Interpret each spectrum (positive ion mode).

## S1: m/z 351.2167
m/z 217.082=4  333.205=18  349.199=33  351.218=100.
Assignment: Tentative composition C18H32NaO5+. This scan alone may not settle the call. Observed at 687 s.

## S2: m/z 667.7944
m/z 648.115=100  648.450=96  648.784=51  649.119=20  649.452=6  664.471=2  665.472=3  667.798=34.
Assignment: Reads as inorganic or metal-containing ion. This scan alone may not settle the call. Observed at 664 s.

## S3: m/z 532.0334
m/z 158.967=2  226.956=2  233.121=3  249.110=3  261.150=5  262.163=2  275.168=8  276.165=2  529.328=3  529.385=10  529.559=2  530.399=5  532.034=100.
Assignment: Reads as inorganic or metal-containing ion. This scan alone may not settle the call. Observed at 574 s.

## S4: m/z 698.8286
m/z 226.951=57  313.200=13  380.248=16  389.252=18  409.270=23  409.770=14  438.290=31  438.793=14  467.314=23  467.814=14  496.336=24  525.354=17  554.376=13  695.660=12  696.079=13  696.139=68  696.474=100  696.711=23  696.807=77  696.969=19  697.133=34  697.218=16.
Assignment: Reads as inorganic or metal-containing ion. This scan alone may not settle the call. Observed at 711 s.

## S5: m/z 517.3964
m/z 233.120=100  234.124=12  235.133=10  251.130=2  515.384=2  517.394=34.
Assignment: Tentative formulas, best first: C26H53N4O6+ (score 0.11, explains 95%). Observed at 582 s.

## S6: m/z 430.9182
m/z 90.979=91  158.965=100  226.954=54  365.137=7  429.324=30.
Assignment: Reads as salt cluster ion (C6H6O12Na7+). Observed at 664 s.

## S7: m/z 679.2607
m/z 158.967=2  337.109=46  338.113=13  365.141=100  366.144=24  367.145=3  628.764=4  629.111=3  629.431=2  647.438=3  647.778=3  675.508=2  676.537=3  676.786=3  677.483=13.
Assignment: Tentative formulas, best first: C33H43O15+ (score 0.41, explains 56%). Observed at 642 s.

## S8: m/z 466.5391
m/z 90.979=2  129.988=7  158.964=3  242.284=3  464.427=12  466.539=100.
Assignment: Reads as inorganic or metal-containing ion. This scan alone may not settle the call. Observed at 687 s.

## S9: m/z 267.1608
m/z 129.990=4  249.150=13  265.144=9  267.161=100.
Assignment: Tentative composition C15H23O4+. Observed at 631 s.

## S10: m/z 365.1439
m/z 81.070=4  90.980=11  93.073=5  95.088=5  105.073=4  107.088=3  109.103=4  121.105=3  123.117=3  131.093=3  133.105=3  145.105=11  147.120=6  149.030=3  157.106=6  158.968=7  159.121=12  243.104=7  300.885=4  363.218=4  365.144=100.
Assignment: By mass alone: 109.103 C8H13+, 95.088 C7H11+. Observed at 525 s.

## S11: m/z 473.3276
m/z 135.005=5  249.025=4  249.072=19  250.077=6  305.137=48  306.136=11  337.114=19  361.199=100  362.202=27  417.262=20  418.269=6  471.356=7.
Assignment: Precursor loses C4H8 to 417.262. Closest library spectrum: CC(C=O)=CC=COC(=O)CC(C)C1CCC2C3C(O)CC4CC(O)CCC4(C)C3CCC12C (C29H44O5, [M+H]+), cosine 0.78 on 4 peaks; too weak to name it. Observed at 558 s.

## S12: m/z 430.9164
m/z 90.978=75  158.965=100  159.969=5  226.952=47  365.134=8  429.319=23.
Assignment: Reads as inorganic or metal-containing ion. Observed at 692 s.

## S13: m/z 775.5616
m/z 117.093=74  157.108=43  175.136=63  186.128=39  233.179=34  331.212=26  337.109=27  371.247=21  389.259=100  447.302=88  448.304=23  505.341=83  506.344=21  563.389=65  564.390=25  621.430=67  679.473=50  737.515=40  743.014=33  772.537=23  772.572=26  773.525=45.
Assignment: Unknown. Observed at 575 s.

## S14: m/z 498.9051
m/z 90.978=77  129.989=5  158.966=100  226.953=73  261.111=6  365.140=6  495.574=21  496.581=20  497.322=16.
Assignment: Reads as salt cluster ion (C7H3O10F6Na6+). Observed at 689 s.

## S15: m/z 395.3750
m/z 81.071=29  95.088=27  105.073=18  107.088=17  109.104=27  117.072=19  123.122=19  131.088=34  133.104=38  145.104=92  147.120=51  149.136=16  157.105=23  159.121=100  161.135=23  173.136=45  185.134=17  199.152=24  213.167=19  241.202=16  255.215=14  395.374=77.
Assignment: By mass alone: 81.071 C6H9+. Observed at 553 s.

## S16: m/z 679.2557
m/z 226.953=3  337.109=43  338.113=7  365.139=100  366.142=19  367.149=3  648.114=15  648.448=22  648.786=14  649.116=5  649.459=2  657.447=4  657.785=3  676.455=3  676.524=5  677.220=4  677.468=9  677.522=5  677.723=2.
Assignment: Tentative formulas, best first: C40H39O10+ (score 0.15, explains 42%). Observed at 665 s.

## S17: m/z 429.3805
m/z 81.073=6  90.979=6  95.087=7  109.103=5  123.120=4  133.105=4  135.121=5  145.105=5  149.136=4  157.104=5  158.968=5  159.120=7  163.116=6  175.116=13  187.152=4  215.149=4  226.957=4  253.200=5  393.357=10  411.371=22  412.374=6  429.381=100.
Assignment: Precursor loses H2O to 411.371, 2 H2O to 393.357. By mass alone: 109.103 C8H13+, 95.087 C7H11+. Observed at 563 s.

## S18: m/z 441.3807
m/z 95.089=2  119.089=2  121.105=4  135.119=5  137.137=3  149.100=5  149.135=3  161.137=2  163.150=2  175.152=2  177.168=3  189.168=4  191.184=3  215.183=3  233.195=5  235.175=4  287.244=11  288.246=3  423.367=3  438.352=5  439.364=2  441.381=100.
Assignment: Precursor loses H2O to 423.367. By mass alone: 163.150 C12H19+. Observed at 533 s.

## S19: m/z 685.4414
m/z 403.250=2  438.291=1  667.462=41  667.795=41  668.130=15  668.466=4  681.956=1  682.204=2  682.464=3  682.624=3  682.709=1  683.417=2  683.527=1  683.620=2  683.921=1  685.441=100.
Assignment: Tentative composition C42H63NaO4P+. This ion alone may not settle the call. Observed at 685 s.

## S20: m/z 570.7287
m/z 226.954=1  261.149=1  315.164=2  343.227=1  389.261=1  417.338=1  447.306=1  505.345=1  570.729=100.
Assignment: Reads as inorganic or metal-containing ion. This scan alone may not settle the call. Observed at 599 s.

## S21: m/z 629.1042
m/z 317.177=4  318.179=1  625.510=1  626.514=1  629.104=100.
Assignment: Reads as inorganic or metal-containing ion. This scan alone may not settle the call. Observed at 641 s.

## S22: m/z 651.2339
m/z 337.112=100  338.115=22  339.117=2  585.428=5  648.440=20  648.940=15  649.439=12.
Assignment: Tentative formulas, best first: C31H39O15+ (score 0.11, explains 50%). Observed at 534 s.

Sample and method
Species: Homo sapiens
MS platform: impact
Clinical group: healthy
Material: feces
Method: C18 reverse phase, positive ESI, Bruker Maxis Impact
Extract: methanol-water (1:1)
Study: SEED Grants - - Fecal
Repository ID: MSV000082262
